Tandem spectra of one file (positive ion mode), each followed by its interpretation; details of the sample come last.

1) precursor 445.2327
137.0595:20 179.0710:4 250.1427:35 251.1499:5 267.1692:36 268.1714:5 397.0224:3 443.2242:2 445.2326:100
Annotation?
Tentatively JBIR-94, COc1cc(CCC(=O)NCCCCNC(=O)CCc2ccc(O)c(OC)c2)ccc1O (C24H32N2O6, [M+H]+). Class: Phenols. Confidence 0.65. RT = 3.0 min.
Possible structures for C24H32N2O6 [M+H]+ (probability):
- JBIR-94, COc1cc(CCC(=O)NCCCCNC(=O)CCc2ccc(O)c(OC)c2)ccc1O, p=0.65
- other, p=0.35
Peak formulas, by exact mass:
- 445.2326 C24H33N2O6+ precursor
- 267.1692 C14H23N2O3+
- 250.1427 C14H20NO3+
- 179.0710 C10H11O3+
- 137.0595 C8H9O2+

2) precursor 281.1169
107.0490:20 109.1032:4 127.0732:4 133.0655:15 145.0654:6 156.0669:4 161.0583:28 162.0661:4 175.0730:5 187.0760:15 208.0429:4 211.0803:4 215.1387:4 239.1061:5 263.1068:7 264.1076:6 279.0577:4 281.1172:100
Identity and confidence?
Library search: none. No confident formula. Precursor loses H2O to 263.1068, C2H2O to 239.1061. Fragments with one fitting formula: 107.0490 C7H7O+. RT = 2.8 min

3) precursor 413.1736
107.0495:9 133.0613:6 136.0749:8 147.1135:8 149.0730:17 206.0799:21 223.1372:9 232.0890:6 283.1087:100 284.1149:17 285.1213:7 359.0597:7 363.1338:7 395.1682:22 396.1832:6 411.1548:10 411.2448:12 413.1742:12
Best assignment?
Ion C19H29N2O6S+, likely [M+H]+ of C19H28N2O6S; structure open. A better scan would help confirm this. Confidence 0.91. RT = 2.8 min.
Possible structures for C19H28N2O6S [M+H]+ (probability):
- CC(C)(CO)C(O)C(=O)NCCC(=O)NCCSC(=O)Cc1ccc(O)cc1 (in silico), p=0.17
- other, p=0.83
Peak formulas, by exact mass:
- 413.1742 C19H29N2O6S+ precursor
- 147.1135 C6H15N2O2+
- 136.0749 C8H10NO+
- 133.0613 C4H9N2O3+
- 107.0495 C7H7O+

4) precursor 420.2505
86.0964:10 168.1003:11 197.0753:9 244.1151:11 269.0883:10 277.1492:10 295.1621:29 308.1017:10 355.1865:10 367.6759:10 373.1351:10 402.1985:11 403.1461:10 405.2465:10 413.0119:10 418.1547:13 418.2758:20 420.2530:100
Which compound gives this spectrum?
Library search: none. No confident formula. Fragments with one fitting formula: 86.0964 C5H12N+. Possible markers: 86.0964 (leucine or isoleucine immonium). RT = 2.9 min

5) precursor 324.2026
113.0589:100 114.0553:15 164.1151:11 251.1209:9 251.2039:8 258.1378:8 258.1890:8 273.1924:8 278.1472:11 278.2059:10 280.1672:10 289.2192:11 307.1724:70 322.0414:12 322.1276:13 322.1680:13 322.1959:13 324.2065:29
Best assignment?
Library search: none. No confident formula. Fragments with one fitting formula: 114.0553 C5H8NO2+. RT = 3.0 min

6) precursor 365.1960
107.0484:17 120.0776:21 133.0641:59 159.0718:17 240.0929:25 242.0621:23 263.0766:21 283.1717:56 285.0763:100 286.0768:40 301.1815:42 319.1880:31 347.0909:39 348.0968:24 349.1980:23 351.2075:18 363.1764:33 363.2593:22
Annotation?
Tentative composition C20H29O6+. Some main peaks are unassigned, so the spectrum may be mixed. RT = 2.8 min

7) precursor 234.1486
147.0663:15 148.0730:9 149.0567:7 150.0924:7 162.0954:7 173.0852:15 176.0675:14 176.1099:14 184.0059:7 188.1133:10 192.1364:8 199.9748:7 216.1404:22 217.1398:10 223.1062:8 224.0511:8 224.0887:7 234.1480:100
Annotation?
Tentative composition C14H20NO2+. RT = 2.9 min

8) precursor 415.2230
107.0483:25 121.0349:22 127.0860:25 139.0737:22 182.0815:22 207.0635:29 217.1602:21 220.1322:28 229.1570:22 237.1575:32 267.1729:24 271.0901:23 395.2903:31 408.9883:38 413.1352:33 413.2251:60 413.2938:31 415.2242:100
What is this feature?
Tentative composition C23H31N2O5+. A better scan would help confirm this. Some main peaks are unassigned, so the spectrum may be mixed. RT = 2.9 min

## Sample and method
Organism: Mus musculus
MS platform: maXis
Sample metadata: treatment: poly I:C, Streptococcus; material: feces
Title: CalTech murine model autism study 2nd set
